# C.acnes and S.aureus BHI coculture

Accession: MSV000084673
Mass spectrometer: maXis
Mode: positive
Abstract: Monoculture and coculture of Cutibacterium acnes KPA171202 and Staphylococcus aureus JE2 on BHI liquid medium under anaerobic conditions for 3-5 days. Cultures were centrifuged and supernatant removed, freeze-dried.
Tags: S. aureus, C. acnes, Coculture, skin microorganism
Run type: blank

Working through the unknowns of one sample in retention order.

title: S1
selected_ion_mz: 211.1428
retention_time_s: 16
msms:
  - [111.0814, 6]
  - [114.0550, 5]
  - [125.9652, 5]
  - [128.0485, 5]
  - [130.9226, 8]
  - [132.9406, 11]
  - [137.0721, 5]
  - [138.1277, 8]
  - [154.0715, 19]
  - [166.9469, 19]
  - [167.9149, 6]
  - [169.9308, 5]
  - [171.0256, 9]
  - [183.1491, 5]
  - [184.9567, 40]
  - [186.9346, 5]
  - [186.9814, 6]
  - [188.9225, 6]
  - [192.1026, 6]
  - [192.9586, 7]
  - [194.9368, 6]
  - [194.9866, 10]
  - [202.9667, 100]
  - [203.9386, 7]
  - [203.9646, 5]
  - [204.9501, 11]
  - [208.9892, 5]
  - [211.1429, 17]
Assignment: Fragments with one fitting formula: 138.1277 C9H16N+, 114.0550 C5H8NO2+.

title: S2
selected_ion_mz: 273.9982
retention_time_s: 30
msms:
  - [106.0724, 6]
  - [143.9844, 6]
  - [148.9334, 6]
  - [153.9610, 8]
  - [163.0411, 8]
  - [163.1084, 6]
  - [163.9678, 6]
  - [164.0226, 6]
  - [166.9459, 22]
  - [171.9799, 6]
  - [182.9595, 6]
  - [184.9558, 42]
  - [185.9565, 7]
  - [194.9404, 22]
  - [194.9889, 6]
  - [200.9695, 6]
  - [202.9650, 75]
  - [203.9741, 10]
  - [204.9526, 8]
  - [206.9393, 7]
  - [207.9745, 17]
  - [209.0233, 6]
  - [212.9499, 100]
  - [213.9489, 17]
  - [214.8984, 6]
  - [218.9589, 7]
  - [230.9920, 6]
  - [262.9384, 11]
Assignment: Likely inorganic or metal-containing ion. Estimated probability 0.65.

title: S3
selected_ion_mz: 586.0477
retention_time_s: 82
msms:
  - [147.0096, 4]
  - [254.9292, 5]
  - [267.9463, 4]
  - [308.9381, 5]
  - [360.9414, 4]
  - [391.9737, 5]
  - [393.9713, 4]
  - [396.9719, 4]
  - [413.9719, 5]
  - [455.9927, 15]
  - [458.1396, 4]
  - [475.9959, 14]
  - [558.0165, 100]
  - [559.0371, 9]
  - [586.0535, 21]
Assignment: Losses from the precursor: C2H4 to 558.0165. Formula candidates: C20H23NNaO14P2+ (95% of fragment height).

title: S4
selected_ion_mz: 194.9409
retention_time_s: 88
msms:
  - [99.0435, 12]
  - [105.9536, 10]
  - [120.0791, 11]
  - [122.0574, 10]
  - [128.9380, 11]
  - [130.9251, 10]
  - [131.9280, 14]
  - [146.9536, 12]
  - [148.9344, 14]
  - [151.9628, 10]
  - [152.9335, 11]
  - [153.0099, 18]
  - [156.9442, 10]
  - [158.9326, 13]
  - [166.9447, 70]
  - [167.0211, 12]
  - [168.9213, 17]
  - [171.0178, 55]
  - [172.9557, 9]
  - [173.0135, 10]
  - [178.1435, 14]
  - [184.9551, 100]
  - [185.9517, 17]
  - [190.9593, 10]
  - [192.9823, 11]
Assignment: Likely inorganic or metal-containing ion. Estimated probability 0.65.

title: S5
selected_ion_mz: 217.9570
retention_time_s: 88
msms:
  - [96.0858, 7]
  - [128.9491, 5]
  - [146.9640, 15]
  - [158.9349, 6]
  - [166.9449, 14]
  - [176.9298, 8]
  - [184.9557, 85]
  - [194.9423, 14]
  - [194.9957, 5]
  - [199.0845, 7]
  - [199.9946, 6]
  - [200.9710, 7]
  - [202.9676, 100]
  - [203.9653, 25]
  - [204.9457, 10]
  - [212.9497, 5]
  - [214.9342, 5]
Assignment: Likely inorganic or metal-containing ion. Estimated probability 0.80.

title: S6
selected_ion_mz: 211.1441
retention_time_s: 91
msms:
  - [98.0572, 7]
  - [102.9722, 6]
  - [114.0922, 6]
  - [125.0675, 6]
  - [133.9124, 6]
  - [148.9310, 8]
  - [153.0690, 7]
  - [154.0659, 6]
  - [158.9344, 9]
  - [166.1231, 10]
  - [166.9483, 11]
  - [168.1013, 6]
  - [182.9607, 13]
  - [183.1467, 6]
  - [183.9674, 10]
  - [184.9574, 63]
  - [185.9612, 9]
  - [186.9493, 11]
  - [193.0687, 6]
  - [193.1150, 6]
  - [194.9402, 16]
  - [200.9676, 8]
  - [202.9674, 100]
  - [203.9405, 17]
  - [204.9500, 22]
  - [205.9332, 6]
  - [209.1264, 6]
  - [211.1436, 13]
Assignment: Ion formula probably C11H19N2O2+. Some main peaks are unassigned, so the spectrum may be mixed.

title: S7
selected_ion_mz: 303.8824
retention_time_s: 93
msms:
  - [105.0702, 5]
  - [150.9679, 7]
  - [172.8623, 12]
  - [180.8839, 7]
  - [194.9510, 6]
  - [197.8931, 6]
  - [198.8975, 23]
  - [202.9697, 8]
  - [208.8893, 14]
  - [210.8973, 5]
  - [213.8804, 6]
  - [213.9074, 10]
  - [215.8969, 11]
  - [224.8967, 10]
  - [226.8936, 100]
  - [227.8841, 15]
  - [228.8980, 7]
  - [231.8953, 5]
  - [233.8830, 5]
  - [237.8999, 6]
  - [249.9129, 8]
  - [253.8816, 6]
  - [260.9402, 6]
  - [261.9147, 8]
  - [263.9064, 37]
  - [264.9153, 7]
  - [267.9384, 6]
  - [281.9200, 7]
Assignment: Likely inorganic or metal-containing ion. Estimated probability 0.65.

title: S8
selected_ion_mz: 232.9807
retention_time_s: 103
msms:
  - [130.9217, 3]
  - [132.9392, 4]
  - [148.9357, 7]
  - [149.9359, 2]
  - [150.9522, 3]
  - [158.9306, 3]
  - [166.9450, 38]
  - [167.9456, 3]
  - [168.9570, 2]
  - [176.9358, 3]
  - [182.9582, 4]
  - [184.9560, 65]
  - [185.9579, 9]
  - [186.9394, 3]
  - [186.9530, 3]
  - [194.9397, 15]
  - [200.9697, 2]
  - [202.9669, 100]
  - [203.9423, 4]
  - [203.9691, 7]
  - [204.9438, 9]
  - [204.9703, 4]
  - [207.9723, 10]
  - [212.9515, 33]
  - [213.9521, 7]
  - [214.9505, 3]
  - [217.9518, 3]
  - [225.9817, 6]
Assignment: Likely inorganic or metal-containing ion. Estimated probability 0.80.

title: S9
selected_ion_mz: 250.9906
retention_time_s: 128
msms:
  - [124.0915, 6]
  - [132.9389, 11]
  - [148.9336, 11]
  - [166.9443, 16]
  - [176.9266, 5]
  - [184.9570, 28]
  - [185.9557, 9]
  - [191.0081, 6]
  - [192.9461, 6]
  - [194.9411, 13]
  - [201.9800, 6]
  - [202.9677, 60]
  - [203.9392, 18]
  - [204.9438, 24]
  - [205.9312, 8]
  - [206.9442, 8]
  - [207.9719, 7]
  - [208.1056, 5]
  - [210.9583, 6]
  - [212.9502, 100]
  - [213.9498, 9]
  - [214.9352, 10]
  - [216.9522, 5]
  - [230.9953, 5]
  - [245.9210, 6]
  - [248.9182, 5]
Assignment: Likely inorganic or metal-containing ion. Estimated probability 0.65.

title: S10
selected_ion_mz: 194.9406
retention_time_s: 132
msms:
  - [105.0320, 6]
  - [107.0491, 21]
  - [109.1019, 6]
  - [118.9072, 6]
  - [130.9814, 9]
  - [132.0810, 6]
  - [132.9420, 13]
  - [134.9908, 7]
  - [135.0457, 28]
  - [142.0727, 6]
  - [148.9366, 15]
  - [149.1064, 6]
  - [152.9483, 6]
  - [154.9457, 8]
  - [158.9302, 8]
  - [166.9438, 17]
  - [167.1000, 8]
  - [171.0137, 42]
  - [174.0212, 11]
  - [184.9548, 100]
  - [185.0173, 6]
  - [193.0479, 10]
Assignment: Not annotated.

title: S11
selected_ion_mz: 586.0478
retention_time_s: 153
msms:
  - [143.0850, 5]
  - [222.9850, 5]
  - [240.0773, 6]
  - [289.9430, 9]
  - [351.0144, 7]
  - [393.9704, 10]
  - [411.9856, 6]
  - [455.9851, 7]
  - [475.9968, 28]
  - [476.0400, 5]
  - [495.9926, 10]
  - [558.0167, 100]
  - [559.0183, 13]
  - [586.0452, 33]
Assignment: Losses from the precursor: C2H4 to 558.0167. Fragments with one fitting formula: 143.0850 C11H11+.

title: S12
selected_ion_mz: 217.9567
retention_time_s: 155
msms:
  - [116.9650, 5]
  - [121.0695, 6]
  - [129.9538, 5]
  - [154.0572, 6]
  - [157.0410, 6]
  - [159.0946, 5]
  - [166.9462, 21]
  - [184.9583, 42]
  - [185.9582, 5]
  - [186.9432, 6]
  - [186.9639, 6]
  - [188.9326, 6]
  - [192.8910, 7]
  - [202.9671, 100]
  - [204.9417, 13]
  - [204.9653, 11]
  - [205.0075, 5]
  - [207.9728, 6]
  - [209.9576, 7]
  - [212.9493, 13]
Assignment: Likely inorganic or metal-containing ion. Estimated probability 0.80.

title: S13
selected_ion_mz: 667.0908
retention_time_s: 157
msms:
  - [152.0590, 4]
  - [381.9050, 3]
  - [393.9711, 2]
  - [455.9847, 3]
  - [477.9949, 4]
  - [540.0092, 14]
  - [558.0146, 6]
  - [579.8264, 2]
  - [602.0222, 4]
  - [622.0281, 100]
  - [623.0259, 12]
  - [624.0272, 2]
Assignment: No confident match or formula.

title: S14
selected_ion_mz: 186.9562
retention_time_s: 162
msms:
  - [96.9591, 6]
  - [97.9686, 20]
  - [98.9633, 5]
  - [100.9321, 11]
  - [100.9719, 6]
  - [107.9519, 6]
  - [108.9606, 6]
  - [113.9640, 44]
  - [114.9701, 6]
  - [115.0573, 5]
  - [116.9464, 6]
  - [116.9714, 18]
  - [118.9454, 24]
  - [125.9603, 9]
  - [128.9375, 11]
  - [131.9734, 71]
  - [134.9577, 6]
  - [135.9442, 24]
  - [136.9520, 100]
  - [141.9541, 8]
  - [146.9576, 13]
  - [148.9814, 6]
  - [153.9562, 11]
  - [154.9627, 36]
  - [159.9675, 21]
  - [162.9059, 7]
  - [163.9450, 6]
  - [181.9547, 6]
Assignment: Likely inorganic or metal-containing ion. Estimated probability 0.80.

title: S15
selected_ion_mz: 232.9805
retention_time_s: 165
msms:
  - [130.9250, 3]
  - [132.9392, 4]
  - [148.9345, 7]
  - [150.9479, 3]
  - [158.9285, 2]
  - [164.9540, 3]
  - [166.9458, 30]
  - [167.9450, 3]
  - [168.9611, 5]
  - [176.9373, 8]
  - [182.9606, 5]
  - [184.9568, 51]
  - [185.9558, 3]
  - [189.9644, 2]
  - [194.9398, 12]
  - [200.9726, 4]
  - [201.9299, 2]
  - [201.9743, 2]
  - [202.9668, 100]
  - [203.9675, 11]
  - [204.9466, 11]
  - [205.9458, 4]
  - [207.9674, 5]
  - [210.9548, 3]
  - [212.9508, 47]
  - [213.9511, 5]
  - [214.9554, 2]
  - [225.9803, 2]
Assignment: Likely inorganic or metal-containing ion. Estimated probability 0.80.

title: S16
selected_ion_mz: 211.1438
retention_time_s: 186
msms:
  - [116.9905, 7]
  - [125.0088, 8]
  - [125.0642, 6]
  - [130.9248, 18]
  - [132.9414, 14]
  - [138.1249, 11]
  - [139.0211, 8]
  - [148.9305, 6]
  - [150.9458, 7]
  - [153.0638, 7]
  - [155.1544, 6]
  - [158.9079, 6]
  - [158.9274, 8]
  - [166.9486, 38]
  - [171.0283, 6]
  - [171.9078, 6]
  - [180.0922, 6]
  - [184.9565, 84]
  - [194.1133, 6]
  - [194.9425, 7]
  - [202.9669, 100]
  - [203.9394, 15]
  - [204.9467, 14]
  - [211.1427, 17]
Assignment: Ion formula probably C11H19N2O2+. Some main peaks are unassigned, so the spectrum may be mixed.

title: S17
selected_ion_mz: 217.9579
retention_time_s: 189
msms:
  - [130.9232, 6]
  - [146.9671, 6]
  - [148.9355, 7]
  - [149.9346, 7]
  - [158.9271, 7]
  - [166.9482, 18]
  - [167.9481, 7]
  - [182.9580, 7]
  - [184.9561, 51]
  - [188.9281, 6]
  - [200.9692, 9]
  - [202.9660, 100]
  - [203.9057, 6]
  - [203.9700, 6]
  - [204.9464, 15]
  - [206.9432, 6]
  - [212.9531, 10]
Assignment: Likely inorganic or metal-containing ion. Estimated probability 0.80.

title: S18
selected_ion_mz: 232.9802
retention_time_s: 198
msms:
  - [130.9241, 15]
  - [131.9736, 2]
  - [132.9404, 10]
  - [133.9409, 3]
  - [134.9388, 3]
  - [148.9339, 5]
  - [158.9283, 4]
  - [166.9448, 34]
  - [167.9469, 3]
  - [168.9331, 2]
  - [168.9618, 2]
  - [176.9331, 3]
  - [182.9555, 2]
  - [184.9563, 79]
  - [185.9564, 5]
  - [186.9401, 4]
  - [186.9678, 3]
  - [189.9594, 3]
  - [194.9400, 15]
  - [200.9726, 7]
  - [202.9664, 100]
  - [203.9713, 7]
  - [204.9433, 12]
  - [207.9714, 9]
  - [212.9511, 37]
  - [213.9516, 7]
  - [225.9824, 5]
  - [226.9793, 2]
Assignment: Likely inorganic or metal-containing ion. Estimated probability 0.80.

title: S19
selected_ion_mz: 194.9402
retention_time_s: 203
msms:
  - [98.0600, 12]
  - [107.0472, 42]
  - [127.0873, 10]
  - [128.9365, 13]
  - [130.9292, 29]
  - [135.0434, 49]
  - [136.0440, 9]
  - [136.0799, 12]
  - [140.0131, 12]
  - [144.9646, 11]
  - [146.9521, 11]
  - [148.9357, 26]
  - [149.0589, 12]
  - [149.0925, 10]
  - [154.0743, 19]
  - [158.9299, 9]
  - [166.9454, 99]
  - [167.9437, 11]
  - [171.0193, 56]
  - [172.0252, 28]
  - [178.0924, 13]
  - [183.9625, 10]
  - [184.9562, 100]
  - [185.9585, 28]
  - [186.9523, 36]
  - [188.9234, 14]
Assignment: Losses from the precursor: CO to 166.9454.
